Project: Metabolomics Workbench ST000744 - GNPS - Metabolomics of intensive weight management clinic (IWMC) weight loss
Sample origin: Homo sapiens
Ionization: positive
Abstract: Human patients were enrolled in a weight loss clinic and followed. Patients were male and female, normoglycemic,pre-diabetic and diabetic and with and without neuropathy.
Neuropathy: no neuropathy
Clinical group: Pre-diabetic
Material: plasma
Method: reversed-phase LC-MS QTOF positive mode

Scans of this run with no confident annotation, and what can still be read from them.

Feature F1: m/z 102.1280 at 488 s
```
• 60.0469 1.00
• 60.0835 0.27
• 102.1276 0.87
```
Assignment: Ion formula probably C6H16N+. Some main peaks are unassigned, so the spectrum may be mixed.

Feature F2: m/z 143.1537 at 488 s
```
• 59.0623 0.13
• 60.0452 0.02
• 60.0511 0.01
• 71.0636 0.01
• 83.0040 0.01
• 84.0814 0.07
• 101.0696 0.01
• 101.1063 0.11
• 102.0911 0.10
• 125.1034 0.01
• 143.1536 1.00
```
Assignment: Ion formula probably C8H19N2+. Another ion of the same compound would help confirm this.

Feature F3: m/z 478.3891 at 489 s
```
• 88.1124 1.00 C5H14N+
• 418.8256 0.10
• 427.3148 0.07
• 427.3320 0.05
• 427.8286 0.31
• 428.3217 0.06
• 478.3911 0.79 C29H52NO4+ precursor
```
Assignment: Ion formula probably C29H52NO4+. This scan alone may not settle the call.

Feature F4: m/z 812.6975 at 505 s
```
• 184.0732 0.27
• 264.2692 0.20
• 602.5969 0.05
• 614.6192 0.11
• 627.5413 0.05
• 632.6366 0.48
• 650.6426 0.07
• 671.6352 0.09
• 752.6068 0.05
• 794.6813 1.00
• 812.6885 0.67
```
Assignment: Composition C48H94NO8+; not identified further.

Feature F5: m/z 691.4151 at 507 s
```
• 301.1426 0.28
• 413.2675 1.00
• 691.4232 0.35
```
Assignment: Ion formula probably C40H60NaO8+. This scan alone may not settle the call.

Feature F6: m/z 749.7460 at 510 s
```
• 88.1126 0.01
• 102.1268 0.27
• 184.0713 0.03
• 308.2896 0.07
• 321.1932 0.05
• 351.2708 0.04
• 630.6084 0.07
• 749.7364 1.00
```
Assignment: Low-mass fragments fit 102.1268 C6H16N+, 88.1126 C5H14N+. Formula candidates: C48H97N2O3+ (score 0.10, explains 38%).

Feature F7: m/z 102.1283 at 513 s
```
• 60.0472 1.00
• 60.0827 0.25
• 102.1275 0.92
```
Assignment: Ion formula probably C6H16N+. Some main peaks are unassigned, so the spectrum may be mixed.

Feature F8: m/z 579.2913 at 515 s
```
• 301.1408 1.00 C16H22NaO4+
• 579.2939 0.19 C32H44NaO8+ precursor
```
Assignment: Ion formula probably C32H44NaO8+. This scan alone may not settle the call.

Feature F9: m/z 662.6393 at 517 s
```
• 264.2692 0.15 C18H34N+
• 278.2841 0.17 C19H36N+
• 626.6141 0.08
• 644.6321 1.00 C43H82NO2+ (loss of H2O)
• 662.6325 0.38
```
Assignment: Tentatively the lipid Cer 43:2;O2 (C43H83NO3, [M+H]+).

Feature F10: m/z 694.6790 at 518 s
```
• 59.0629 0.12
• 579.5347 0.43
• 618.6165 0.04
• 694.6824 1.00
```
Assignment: Reads as inorganic or metal-containing ion.

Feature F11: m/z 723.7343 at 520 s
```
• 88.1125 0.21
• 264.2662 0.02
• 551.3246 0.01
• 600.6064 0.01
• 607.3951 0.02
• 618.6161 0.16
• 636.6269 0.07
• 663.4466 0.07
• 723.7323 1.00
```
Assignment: Low-mass fragments fit 88.1125 C5H14N+. Formula candidates: C46H95N2O3+ (score 0.17, explains 35%).

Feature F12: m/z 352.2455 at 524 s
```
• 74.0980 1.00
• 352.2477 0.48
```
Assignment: Ion formula probably C20H34NO4+. This scan alone may not settle the call.

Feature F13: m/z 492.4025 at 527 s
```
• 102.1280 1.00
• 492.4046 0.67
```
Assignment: Ion formula probably C30H54NO4+. This scan alone may not settle the call.

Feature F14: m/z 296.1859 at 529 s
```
• 121.0282 0.04 C7H5O2+
• 149.0233 1.00 C8H5O3+
• 205.0859 0.16
• 279.1588 0.19 C16H23O4+ (loss of NH3)
```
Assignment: [M+NH4]+ of C16H22O4; probably Dibutyl phthalate, CCCCOC(=O)c1ccccc1C(=O)OCCCC or a near isomer. Likely class: Benzene and substituted derivatives.
Candidates for C16H22O4 [M+NH4]+, with the chance of each: Dibutyl phthalate, CCCCOC(=O)c1ccccc1C(=O)OCCCC, p=0.45 | Diisobutyl phthalate, CC(C)COC(=O)c1ccccc1C(=O)OCC(C)C, p=0.03 | none of these, p=0.52

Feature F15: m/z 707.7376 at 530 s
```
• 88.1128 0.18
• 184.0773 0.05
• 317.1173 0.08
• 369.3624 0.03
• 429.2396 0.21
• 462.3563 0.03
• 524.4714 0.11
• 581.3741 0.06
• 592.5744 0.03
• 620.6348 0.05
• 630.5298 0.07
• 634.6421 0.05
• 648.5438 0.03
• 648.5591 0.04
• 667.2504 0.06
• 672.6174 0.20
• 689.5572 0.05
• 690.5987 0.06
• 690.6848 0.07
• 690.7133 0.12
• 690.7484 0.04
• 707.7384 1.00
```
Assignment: Mass differences fit NH3 to 690.7133. Low-mass fragments fit 88.1128 C5H14N+.
